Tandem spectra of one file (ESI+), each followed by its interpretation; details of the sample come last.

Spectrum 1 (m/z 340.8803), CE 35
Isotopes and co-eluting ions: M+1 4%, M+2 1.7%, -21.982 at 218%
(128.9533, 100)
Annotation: Reads as inorganic or metal-containing ion. Retention 18.5 min.

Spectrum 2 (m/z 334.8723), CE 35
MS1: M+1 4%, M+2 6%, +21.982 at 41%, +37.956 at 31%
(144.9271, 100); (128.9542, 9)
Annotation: Reads as inorganic or metal-containing ion. Retention 18.6 min.

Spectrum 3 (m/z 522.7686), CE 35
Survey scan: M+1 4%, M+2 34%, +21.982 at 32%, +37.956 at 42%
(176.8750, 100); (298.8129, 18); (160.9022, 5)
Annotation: Reads as inorganic or metal-containing ion. Retention 19.0 min.

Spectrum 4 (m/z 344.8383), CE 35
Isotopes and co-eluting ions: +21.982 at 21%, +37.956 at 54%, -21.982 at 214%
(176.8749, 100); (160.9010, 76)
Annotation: Reads as inorganic or metal-containing ion. Retention 19.1 min.

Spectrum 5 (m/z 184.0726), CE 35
(102.0914, 100) = C5H12NO+ (loss of H3O3P); (184.0733, 75) = C5H15NO4P+ (precursor); (124.9998, 26) = C2H6O4P+ (loss of C3H9N); (86.0967, 23) = C5H12N+ (loss of H3PO4); (111.0558, 23); (128.0549, 13); (67.9394, 11); (58.9703, 11); (51.0771, 10)
Annotation: Best ion formula, uncertain: C5H15NO4P+. The spectrum may be mixed. Retention 23.2 min.

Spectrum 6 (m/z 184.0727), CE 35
(184.0747, 100) = C5H15NO4P+ (precursor); (86.0971, 39) = C5H12N+ (loss of H3PO4); (102.0919, 38) = C5H12NO+ (loss of H3O3P); (179.1574, 31); (53.9736, 28)
Annotation: Best ion formula, uncertain: C5H15NO4P+. The spectrum may be mixed. Retention 23.6 min.

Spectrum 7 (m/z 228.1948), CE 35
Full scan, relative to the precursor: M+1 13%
(95.0858, 100) = C7H11+; (109.1015, 62) = C8H13+; (175.1490, 37) = C13H19+ (loss of 2 H2O + NH3); (210.1131, 36); (81.0705, 31) = C6H9+; (83.0862, 30) = C6H11+; (182.1179, 30); (69.0708, 15) = C5H9+; (97.1014, 14) = C7H13+; (133.1015, 12) = C10H13+ (loss of C3H13NO2); (221.2699, 12); (123.1170, 12) = C9H15+; (137.0968, 11); (67.0548, 11) = C5H7+; (149.0581, 11); (72.9874, 10); (111.0812, 10) = C7H11O+; (147.1183, 10); (88.0673, 9); (75.0158, 7)
Annotation: The ion is C13H26NO2+. This scan alone may not settle the call. Retention 24.2 min.
Ranked candidates: [(5Z,9Z)-undeca-5,9-dienyl] acetate, CC=CCCC=CCCCCOC(C)=O as [M+NH4]+ (16%); 1-(heptan-2-ylamino)cyclopentane-1-carboxylic acid, CCCCCC(C)NC1(C(=O)O)CCCC1 as [M+H]+ (6%); something else (78%)

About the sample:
Source: Mus musculus
Instrument: Thermo Q Exactive Orbitrap
Treatment: 13C-glucose infusion of dam for 3 hours
Time: embryonic day 12
Genotype: wild type dam
Health: normal pregnancy (euglycemic)
Material: fetal brain
Data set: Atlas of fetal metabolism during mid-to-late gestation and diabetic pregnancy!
